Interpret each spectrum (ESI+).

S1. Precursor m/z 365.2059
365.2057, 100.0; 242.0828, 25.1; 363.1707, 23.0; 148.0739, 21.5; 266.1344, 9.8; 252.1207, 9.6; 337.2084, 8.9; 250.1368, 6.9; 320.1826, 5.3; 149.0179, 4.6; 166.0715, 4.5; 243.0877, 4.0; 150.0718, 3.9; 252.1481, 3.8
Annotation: Likely formula C17H30N2O5 ([M+Na]+, ion C17H30N2NaO5+). Another ion of the same compound would help confirm this. Observed at 210 s.
Assigned peaks: 149.0179 C3H5N2O5+ | 166.0715 C5H12NO5+ | 266.1344 C12H21NNaO4+ (C5H9NO lost) | 320.1826 C16H27NNaO4+ (CH3NO lost) | 337.2084 C16H30N2NaO4+ (CO lost) | 365.2057 C17H30N2NaO5+ (precursor)

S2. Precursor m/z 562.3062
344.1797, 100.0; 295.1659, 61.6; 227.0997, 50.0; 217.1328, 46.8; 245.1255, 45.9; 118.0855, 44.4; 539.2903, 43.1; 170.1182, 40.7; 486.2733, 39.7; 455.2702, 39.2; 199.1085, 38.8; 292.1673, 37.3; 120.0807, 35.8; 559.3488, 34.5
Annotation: By mass alone: 170.1182 C9H16NO2+, 120.0807 C8H10N+, 118.0855 C5H12NO2+. Observed at 211 s.

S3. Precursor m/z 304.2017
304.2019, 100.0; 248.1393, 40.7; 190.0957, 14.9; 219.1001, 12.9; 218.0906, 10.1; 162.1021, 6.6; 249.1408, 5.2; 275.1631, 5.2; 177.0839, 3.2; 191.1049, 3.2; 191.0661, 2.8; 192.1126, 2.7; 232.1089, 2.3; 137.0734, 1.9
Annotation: Likely formula C17H25N3O2 ([M+H]+, ion C17H26N3O2+). Observed at 212 s.
Assigned peaks: 162.1021 C9H12N3+ | 190.0957 C10H12N3O+ | 191.1049 C12H15O2+ | 192.1126 C10H14N3O+ | 218.0906 C11H12N3O2+ (C6H14 lost) | 232.1089 C12H14N3O2+ (C5H12 lost) | 248.1393 C13H18N3O2+ (C4H8 lost) | 304.2019 C17H26N3O2+ (precursor)

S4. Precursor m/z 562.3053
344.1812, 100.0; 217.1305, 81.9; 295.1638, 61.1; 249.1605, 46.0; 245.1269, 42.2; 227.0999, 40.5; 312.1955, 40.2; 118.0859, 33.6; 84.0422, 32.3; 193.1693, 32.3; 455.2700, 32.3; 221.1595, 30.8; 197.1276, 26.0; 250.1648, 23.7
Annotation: By mass alone: 118.0859 C5H12NO2+. Observed at 212 s.

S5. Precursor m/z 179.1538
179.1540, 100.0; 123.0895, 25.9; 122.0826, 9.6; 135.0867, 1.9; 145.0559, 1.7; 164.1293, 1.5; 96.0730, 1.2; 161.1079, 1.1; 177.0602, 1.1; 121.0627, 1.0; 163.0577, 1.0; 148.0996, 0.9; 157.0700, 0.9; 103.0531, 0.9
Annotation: Likely formula C11H18N2 ([M+H]+, ion C11H19N2+). Likely class: Diazines. A better scan would help confirm this. Observed at 212 s.
Structure candidates for C11H18N2 [M+H]+, most likely first: Cc1cnc(C)c(CCC(C)C)n1: 43% | 3,5-dimethyl-2-(3-methylbutyl)pyrazine, Cc1cnc(CCC(C)C)c(C)n1: 11% | 5-Isopentyl-2,3-dimethylpyrazine, Cc1ncc(CCC(C)C)nc1C: 4% | other: 42%
Assigned peaks: 123.0895 C7H11N2+ (C4H8 lost) | 179.1540 C11H19N2+ (precursor)

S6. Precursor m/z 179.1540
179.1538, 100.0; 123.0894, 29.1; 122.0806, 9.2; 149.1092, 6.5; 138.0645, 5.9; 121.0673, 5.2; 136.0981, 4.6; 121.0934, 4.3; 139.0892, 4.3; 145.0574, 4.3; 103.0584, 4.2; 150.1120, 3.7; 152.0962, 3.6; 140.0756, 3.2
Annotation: Likely formula C11H18N2 ([M+H]+, ion C11H19N2+). Observed at 214 s.

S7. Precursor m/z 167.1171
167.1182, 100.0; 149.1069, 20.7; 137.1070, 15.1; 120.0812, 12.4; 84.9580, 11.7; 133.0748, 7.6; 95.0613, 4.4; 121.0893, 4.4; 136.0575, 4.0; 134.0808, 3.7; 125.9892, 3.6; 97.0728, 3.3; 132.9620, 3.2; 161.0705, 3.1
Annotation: Likely formula C9H14N2O ([M+H]+, ion C9H15N2O+). Observed at 214 s.
Assigned peaks: 95.0613 C5H7N2+ (C4H8O lost) | 120.0812 C8H10N+ (CH5NO lost) | 133.0748 C8H9N2+ (CH6O lost) | 137.1070 C8H13N2+ (CH2O lost) | 149.1069 C9H13N2+ (H2O lost) | 167.1182 C9H15N2O+ (precursor)

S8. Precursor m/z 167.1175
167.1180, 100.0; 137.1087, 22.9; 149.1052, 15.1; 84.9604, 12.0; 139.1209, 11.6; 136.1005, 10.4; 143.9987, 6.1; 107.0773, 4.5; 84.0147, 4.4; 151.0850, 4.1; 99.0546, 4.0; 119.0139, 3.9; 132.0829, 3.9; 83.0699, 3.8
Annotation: Best ion formula, uncertain: C9H15N2O+. Observed at 214 s.

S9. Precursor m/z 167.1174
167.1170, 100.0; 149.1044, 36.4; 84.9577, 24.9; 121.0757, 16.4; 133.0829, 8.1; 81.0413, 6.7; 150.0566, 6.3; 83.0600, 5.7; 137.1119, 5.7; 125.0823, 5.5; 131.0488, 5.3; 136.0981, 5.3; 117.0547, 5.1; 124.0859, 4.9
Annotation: Composition C9H15N2O+; not identified further. A better scan would help confirm this. Observed at 215 s.

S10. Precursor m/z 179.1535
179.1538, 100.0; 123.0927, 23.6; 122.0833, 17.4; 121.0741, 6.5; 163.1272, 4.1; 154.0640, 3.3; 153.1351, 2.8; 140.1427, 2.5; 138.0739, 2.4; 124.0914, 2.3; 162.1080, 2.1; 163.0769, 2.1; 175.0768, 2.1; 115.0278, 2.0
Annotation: Likely formula C11H18N2 ([M+H]+, ion C11H19N2+). Observed at 215 s.

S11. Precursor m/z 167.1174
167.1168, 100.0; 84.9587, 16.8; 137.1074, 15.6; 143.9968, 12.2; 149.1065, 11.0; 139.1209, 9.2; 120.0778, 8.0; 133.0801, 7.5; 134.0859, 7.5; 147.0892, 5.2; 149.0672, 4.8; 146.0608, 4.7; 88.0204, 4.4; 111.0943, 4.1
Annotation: Best ion formula, uncertain: C9H15N2O+. Observed at 216 s.

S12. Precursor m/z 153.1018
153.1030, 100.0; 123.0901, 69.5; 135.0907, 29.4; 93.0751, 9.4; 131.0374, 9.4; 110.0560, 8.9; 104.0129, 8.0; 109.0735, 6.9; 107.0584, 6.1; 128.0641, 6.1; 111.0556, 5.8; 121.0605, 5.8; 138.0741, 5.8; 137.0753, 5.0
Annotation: Likely formula C8H12N2O ([M+H]+, ion C8H13N2O+). A better scan would help confirm this. Observed at 216 s.
Assigned peaks: 107.0584 C6H7N2+ (C2H6O lost) | 111.0556 C5H7N2O+ (C3H6 lost) | 123.0901 C7H11N2+ (CH2O lost) | 135.0907 C8H11N2+ (H2O lost) | 153.1030 C8H13N2O+ (precursor)

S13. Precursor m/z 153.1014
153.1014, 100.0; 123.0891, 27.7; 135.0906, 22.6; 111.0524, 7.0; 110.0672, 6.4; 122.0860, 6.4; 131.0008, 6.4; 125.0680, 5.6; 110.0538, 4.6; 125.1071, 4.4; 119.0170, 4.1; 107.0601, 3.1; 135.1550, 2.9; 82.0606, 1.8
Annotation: Best ion formula, uncertain: C8H13N2O+. Observed at 217 s.

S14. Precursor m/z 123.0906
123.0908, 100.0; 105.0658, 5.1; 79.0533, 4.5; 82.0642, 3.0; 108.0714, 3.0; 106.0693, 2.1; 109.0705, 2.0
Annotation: Best ion formula, uncertain: C7H11N2+. Possibly formed in the source. Observed at 217 s.

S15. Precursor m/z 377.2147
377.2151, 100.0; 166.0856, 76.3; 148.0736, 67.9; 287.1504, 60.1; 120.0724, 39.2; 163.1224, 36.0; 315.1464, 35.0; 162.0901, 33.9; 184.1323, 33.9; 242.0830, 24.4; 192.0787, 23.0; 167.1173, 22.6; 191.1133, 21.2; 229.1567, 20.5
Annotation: Unknown. Observed at 217 s.

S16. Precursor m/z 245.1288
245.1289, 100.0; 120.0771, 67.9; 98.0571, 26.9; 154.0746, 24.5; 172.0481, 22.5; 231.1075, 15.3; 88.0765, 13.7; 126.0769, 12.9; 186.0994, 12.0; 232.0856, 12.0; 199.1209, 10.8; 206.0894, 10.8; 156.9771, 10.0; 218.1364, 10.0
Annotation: Likely formula C14H16N2O2 ([M+H]+, ion C14H17N2O2+). Much of the strong signal is not assigned to this ion. Observed at 218 s.

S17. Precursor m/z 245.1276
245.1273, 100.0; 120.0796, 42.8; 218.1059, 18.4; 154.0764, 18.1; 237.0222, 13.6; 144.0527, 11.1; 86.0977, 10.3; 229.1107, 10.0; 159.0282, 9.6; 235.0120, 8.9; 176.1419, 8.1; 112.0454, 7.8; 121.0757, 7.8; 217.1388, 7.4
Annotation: [M+H]+ of C14H16N2O2; a weak lead is cyclo(L-Phe-D-Pro), O=C1NC(Cc2ccccc2)C(=O)N2CCCC12 or something close to it. Observed at 219 s.

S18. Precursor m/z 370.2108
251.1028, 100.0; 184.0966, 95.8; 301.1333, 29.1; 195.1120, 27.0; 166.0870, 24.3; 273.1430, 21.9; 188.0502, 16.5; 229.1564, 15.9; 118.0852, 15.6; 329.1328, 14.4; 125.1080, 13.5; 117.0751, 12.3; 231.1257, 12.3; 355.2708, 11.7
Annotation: By mass alone: 125.1080 C7H13N2+, 118.0852 C5H12NO2+. Observed at 219 s.

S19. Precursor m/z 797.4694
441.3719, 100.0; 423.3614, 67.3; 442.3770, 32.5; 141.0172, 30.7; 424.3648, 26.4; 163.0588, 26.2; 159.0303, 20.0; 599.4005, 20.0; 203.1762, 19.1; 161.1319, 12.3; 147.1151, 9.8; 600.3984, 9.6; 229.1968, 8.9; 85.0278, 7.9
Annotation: [M+H]+ of C42H68O14; a weak lead is Soyasaponin III, CC1(C)CC(O)C2(C)CCC3(C)C(=CCC4C5(C)CCC(OC6OC(C(=O)O)C(O)C(O)C6OC6OC(CO)C(O)C(O)C6O)C(C)(CO)C5CCC43C)C2C1 or something close to it. Observed at 220 s.
Structure candidates for C42H68O14 [M+H]+, most likely first: Soyasaponin III, CC1(C)CC(O)C2(C)CCC3(C)C(=CCC4C5(C)CCC(OC6OC(C(=O)O)C(O)C(O)C6OC6OC(CO)C(O)C(O)C6O)C(C)(CO)C5CCC43C)C2C1: 38% | CC1(C)CC2C3=CCC4C5(C)CCC(OC6OC(C(=O)O)C(O)C(O)C6OC6OC(CO)C(O)C(O)C6O)C(C)(CO)C5CCC4(C)C3(C)CCC2(C)CC1O: 13% | other: 49%
Assigned peaks: 85.0278 C4H5O2+ | 141.0172 C6H5O4+ | 147.1151 C11H15+ | 161.1319 C12H17+ | 163.0588 C6H11O5+ | 203.1762 C15H23+ | 423.3614 C30H47O+ | 441.3719 C30H49O2+

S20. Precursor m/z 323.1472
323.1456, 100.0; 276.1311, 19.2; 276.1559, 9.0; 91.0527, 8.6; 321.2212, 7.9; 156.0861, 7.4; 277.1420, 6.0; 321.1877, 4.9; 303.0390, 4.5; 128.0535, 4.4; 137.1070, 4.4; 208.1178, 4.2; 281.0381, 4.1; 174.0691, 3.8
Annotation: Precursor loses CH2O2 to 277.1420. By mass alone: 137.1070 C8H13N2+. Observed at 220 s.

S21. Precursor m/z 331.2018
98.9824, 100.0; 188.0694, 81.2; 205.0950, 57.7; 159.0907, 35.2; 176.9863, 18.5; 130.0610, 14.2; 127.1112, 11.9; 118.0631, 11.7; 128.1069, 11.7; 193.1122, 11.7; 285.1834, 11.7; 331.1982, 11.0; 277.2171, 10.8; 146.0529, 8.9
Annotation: Best ion formula, uncertain: C19H27N2O3+. Likely class: Carboxylic acids and derivatives. Observed at 223 s.
Assigned peaks: 118.0631 C8H8N+ | 127.1112 C8H15O+ | 128.1069 C7H14NO+ | 159.0907 C10H11N2+ | 188.0694 C11H10NO2+ | 205.0950 C11H13N2O2+ | 331.1982 C19H27N2O3+ (precursor)

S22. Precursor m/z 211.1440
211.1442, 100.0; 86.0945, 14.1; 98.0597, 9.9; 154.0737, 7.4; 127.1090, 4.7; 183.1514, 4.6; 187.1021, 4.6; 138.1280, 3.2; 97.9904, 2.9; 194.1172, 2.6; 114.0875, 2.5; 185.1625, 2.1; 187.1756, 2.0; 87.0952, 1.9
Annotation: [M+H]+ of C11H18N2O2; a weak lead is Cyclo(proline-leucine), CC(C)CC1NC(=O)C2CCCN2C1=O or something close to it. Observed at 225 s.

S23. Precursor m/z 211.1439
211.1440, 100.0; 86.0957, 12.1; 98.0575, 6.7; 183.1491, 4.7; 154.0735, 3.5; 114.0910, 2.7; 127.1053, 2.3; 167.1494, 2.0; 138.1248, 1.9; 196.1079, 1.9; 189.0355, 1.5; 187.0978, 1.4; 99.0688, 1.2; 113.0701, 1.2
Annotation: [M+H]+ of C11H18N2O2; a weak lead is Cyclo(proline-leucine), CC(C)CC1NC(=O)C2CCCN2C1=O or something close to it. Likely class: Carboxylic acids and derivatives. Observed at 226 s.
Structure candidates for C11H18N2O2 [M+H]+, most likely first: Cyclo(proline-leucine), CC(C)CC1NC(=O)C2CCCN2C1=O: 57% | other: 43%
Assigned peaks: 86.0957 C5H12N+ | 113.0701 C5H9N2O+ (C6H10O lost) | 114.0910 C6H12NO+ (C5H7NO lost) | 183.1491 C10H19N2O+ (CO lost) | 211.1440 C11H19N2O2+ (precursor)

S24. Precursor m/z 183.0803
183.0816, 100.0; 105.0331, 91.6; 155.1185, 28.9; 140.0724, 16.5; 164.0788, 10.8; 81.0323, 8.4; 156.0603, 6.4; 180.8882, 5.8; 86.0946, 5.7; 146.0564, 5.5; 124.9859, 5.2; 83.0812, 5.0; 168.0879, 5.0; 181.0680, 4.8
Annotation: Precursor loses HNCO to 140.0724, C6H6 to 105.0331. Observed at 228 s.

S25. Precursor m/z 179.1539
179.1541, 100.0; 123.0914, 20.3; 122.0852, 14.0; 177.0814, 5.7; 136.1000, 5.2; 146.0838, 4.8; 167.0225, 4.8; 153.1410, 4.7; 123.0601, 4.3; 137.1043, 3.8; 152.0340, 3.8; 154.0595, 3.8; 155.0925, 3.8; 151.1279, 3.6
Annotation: Likely formula C11H18N2 ([M+H]+, ion C11H19N2+). Observed at 228 s.

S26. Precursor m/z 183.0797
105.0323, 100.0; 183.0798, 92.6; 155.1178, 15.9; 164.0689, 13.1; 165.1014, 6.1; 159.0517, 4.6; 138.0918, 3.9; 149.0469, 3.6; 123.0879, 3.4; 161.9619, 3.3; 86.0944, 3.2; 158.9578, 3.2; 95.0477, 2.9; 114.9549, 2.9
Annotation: Tentatively Benzophenone, O=C(c1ccccc1)c1ccccc1 (C13H10O, [M+H]+). Likely class: Benzene and substituted derivatives. Observed at 229 s.
Structure candidates for C13H10O [M+H]+, most likely first: Benzophenone, O=C(c1ccccc1)c1ccccc1: 58% | other: 42%
Assigned peaks: 105.0323 C7H5O+ (C6H6 lost) | 183.0798 C13H11O+ (precursor)

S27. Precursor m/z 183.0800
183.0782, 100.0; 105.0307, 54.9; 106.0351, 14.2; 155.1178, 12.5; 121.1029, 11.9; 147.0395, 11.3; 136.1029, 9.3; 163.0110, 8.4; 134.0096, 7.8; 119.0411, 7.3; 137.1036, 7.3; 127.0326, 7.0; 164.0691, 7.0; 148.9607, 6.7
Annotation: Best ion formula, uncertain: C13H11O+. Observed at 230 s.

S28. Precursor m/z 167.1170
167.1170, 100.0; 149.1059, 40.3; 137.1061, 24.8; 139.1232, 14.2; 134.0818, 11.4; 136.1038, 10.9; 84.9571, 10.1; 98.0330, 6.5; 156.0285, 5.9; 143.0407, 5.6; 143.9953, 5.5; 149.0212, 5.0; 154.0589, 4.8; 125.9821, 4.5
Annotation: Best ion formula, uncertain: C9H15N2O+. Observed at 231 s.
Assigned peaks: 137.1061 C8H13N2+ (CH2O lost) | 139.1232 C8H15N2+ (CO lost) | 149.1059 C9H13N2+ (H2O lost) | 167.1170 C9H15N2O+ (precursor)

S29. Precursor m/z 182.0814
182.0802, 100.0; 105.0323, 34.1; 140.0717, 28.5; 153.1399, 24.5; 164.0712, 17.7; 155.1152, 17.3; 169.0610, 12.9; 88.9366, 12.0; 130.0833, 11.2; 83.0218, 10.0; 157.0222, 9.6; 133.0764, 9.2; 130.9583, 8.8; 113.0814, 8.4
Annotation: Best ion formula, uncertain: C9H12NO3+. Observed at 233 s.

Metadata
Source: Hafnia alvei
Instrument: maXis 4G
This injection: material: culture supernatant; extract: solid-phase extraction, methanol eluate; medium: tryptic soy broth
Data set: AMG Bloom Attack
Keywords: bacteria, cultures, bloom
